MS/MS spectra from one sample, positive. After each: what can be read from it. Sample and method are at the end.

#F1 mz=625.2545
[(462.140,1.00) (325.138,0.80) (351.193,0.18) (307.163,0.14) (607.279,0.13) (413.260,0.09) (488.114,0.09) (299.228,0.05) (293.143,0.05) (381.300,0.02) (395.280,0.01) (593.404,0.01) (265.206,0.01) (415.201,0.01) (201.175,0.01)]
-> [M+H]+ of C36H36N2O8; a weak lead is Grossamide or its isomer, COc1cc(C2Oc3c(OC)cc(C=CC(=O)NCCc4ccc(O)cc4)cc3C2C(=O)NCCc2ccc(O)cc2)ccc1O or something close to it. This scan alone may not settle the call. Retention time: 1795 s. Collision energy 35.
Ranked candidates for C36H36N2O8 [M+H]+: Grossamide or its isomer, COc1cc(C2Oc3c(OC)cc(C=CC(=O)NCCc4ccc(O)cc4)cc3C2C(=O)NCCc2ccc(O)cc2)ccc1O (0.27); Heliotropamide, COc1cc(C=C2C(=O)N(CCc3ccc(O)cc3)C(c3ccc(O)c(OC)c3)C2C(=O)NCCc2ccc(O)cc2)ccc1O (0.04); COc1ccc(C2Oc3c(O)cc(C=CC(=O)NCCc4ccc(O)cc4)cc3C2C(=O)NCCc2ccc(O)cc2)cc1OC (0.04); COc1cc(O)cc(C2Oc3c(OC)cc(C=CC(=O)NCCc4ccc(O)cc4)cc3C2C(=O)NCCc2ccc(O)cc2)c1 (0.03); not listed (0.62)
Annotated peaks: 325.138 C15H21N2O6+; 413.260 C28H33N2O+

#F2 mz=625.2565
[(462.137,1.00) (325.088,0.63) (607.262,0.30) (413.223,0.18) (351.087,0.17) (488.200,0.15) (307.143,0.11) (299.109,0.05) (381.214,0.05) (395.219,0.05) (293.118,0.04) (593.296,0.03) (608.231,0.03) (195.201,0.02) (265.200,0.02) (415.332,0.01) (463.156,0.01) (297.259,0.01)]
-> [M+H]+ of C36H36N2O8; a weak lead is Grossamide or its isomer, COc1cc(C2Oc3c(OC)cc(C=CC(=O)NCCc4ccc(O)cc4)cc3C2C(=O)NCCc2ccc(O)cc2)ccc1O or something close to it. This scan alone may not settle the call. Retention time: 1798 s. Collision energy 35.
Ranked candidates for C36H36N2O8 [M+H]+: Grossamide or its isomer, COc1cc(C2Oc3c(OC)cc(C=CC(=O)NCCc4ccc(O)cc4)cc3C2C(=O)NCCc2ccc(O)cc2)ccc1O (0.27); Heliotropamide, COc1cc(C=C2C(=O)N(CCc3ccc(O)cc3)C(c3ccc(O)c(OC)c3)C2C(=O)NCCc2ccc(O)cc2)ccc1O (0.04); COc1ccc(C2Oc3c(O)cc(C=CC(=O)NCCc4ccc(O)cc4)cc3C2C(=O)NCCc2ccc(O)cc2)cc1OC (0.04); COc1cc(O)cc(C2Oc3c(OC)cc(C=CC(=O)NCCc4ccc(O)cc4)cc3C2C(=O)NCCc2ccc(O)cc2)c1 (0.03); not listed (0.62)
Annotated peaks: 299.109 C21H15O2+; 307.143 C19H19N2O2+; 351.087 C20H15O6+; 462.137 C29H20NO5+

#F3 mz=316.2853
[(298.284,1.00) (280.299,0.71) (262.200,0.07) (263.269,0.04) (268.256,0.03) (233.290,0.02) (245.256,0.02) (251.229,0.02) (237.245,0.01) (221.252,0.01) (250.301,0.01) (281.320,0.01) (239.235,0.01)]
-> Best ion formula, uncertain: C18H38NO3+. This scan alone may not settle the call. Some main peaks are unassigned, so the spectrum may be mixed. Retention time: 1817 s. Collision energy 35.

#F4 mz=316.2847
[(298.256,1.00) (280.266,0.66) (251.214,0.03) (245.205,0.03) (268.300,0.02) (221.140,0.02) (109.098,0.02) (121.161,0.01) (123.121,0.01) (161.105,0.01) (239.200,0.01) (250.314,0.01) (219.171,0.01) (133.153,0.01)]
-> Best ion formula, uncertain: C18H38NO3+. This scan alone may not settle the call. Some main peaks are unassigned, so the spectrum may be mixed. Retention time: 1818 s. Collision energy 35.

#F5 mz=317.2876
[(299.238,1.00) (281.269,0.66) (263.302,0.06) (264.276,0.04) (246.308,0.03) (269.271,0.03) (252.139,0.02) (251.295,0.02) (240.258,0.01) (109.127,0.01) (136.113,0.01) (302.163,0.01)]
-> Best ion formula, uncertain: C18H38NO3+. The selected precursor is its M+1 isotope peak. Retention time: 1819 s. Collision energy 35.

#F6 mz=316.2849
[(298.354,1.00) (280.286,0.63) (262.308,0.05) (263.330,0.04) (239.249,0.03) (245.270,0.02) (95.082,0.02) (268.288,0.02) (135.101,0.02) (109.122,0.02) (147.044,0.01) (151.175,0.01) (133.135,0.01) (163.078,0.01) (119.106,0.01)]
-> Best ion formula, uncertain: C18H38NO3+. This scan alone may not settle the call. Some main peaks are unassigned, so the spectrum may be mixed. Retention time: 1820 s. Collision energy 35.

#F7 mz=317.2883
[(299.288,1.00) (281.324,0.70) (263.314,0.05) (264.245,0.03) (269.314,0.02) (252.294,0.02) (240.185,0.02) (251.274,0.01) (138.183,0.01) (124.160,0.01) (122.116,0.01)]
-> Best ion formula, uncertain: C18H38NO3+. The selected precursor is its M+1 isotope peak. Retention time: 1820 s. Collision energy 35.

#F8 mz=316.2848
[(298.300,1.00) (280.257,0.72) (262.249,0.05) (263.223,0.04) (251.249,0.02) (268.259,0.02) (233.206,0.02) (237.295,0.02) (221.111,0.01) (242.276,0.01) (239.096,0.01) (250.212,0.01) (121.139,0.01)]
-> Best ion formula, uncertain: C18H38NO3+. This scan alone may not settle the call. Some main peaks are unassigned, so the spectrum may be mixed. Retention time: 1823 s. Collision energy 35.

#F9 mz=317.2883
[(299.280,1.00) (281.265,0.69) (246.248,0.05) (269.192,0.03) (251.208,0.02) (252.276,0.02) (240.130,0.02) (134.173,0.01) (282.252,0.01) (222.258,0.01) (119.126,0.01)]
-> Best ion formula, uncertain: C18H38NO3+. The selected precursor is its M+1 isotope peak. Retention time: 1824 s. Collision energy 35.

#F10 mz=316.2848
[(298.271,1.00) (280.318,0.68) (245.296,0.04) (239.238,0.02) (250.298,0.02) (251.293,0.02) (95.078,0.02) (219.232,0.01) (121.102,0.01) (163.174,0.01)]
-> Best ion formula, uncertain: C18H38NO3+. This scan alone may not settle the call. Retention time: 1825 s. Collision energy 35.
Ranked candidates for C18H37NO3 [M+H]+: Prosopine, CC(O)CCCCCCCCCCC1CCC(O)C(CO)N1 (0.24); not listed (0.76)
Annotated peaks: 298.271 C18H36NO2+ (loss of H2O)

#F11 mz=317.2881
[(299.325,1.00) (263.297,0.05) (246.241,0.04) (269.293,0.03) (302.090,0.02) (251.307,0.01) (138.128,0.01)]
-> Best ion formula, uncertain: C18H38NO3+. The selected precursor is its M+1 isotope peak. Retention time: 1825 s. Collision energy 35.

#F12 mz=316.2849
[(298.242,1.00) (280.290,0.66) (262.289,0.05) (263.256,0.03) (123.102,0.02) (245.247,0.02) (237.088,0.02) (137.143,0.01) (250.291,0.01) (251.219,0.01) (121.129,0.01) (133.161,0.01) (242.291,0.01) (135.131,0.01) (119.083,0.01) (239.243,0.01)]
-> Best ion formula, uncertain: C18H38NO3+. This scan alone may not settle the call. Some main peaks are unassigned, so the spectrum may be mixed. Retention time: 1827 s. Collision energy 35.

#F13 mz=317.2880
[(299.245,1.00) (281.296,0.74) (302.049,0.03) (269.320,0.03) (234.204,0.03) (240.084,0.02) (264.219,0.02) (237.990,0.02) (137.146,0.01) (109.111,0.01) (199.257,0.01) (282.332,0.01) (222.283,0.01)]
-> Best ion formula, uncertain: C18H38NO3+. The selected precursor is its M+1 isotope peak. Retention time: 1827 s. Collision energy 35.

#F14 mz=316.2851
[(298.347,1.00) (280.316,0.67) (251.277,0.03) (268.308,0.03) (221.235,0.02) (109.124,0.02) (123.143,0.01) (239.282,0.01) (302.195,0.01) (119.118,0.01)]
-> Best ion formula, uncertain: C18H38NO3+. This scan alone may not settle the call. Some main peaks are unassigned, so the spectrum may be mixed. Retention time: 1829 s. Collision energy 35.

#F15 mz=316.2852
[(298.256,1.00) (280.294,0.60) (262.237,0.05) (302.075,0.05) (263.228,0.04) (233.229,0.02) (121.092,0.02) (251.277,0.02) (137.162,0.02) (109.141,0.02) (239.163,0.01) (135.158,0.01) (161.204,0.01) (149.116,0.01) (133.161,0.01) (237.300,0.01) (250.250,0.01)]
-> Best ion formula, uncertain: C18H38NO3+. This scan alone may not settle the call. Some main peaks are unassigned, so the spectrum may be mixed. Retention time: 1831 s. Collision energy 35.

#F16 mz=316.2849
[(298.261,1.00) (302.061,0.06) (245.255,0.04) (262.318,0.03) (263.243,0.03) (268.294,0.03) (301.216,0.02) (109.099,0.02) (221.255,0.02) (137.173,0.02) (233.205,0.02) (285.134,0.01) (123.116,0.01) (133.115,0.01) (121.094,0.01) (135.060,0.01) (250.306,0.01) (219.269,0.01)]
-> Best ion formula, uncertain: C18H38NO3+. This scan alone may not settle the call. Some main peaks are unassigned, so the spectrum may be mixed. Retention time: 1834 s. Collision energy 35.

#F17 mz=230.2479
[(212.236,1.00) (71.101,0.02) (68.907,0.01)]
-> Best ion formula, uncertain: C14H32NO+. Retention time: 1842 s. Collision energy 35.
Ranked candidates for C14H31NO [M+H]+: 14-aminotetradecan-1-ol, NCCCCCCCCCCCCCCO (0.26); 12-(dimethylamino)dodecan-6-ol, CCCCCC(O)CCCCCCN(C)C (0.13); not listed (0.61)
Annotated peaks: 212.236 C14H30N+ (loss of H2O)

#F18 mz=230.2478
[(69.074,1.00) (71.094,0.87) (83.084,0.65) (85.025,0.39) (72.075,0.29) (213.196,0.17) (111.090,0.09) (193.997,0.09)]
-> Best ion formula, uncertain: C14H32NO+. This scan alone may not settle the call. Some main peaks are unassigned, so the spectrum may be mixed. Retention time: 1844 s. Collision energy 35.

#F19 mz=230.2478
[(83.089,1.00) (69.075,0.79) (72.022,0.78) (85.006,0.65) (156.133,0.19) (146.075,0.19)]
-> Best ion formula, uncertain: C14H32NO+. Some main peaks are unassigned, so the spectrum may be mixed. Retention time: 1847 s. Collision energy 35.

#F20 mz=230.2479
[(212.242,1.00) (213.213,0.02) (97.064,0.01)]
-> Best ion formula, uncertain: C14H32NO+. Some main peaks are unassigned, so the spectrum may be mixed. Retention time: 1853 s. Collision energy 35.

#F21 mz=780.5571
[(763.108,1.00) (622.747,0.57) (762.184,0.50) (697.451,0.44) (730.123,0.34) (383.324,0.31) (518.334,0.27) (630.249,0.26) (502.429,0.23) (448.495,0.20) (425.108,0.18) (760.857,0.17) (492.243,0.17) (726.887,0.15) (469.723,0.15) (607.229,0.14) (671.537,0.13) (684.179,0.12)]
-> Best ion formula, uncertain: C42H80NNaO8P+. This ion alone may not settle the call. Some main peaks are unassigned, so the spectrum may be mixed. Retention time: 1855 s. Collision energy 35.

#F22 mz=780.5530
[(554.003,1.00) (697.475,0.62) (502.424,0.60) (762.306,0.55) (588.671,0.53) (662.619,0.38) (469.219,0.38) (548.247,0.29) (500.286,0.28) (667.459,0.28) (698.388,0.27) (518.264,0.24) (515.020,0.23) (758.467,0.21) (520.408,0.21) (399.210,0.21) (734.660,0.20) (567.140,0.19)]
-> Best ion formula, uncertain: C42H80NNaO8P+. This ion alone may not settle the call. Some main peaks are unassigned, so the spectrum may be mixed. Retention time: 1859 s. Collision energy 35.

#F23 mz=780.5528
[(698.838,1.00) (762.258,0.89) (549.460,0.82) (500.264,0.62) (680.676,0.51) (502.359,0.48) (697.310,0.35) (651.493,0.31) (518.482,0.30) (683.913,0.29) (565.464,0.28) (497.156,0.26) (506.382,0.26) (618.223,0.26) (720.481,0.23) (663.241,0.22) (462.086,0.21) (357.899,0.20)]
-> Best ion formula, uncertain: C44H79NO8P+. Some main peaks are unassigned, so the spectrum may be mixed. Retention time: 1863 s. Collision energy 35.

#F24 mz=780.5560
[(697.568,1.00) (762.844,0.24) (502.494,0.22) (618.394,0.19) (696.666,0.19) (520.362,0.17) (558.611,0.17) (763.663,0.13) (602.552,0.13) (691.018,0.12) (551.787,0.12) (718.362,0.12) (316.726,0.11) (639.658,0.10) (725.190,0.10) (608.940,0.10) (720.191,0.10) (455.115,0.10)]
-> Best ion formula, uncertain: C42H80NNaO8P+. This ion alone may not settle the call. Retention time: 1865 s. Collision energy 35.

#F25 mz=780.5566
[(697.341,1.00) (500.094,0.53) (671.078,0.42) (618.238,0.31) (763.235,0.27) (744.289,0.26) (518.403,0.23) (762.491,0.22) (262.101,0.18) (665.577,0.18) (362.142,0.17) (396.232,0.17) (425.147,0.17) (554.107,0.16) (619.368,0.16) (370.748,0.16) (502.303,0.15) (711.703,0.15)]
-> Best ion formula, uncertain: C42H80NNaO8P+. This ion alone may not settle the call. Some main peaks are unassigned, so the spectrum may be mixed. Retention time: 1871 s. Collision energy 35.

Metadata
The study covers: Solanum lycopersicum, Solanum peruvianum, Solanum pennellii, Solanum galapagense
Instrument: LTQ-FT (Thermo Fisher Scientific)
This injection: cultivar: LA0716; tissue: fruit; organism: Solanum pennellii
Study: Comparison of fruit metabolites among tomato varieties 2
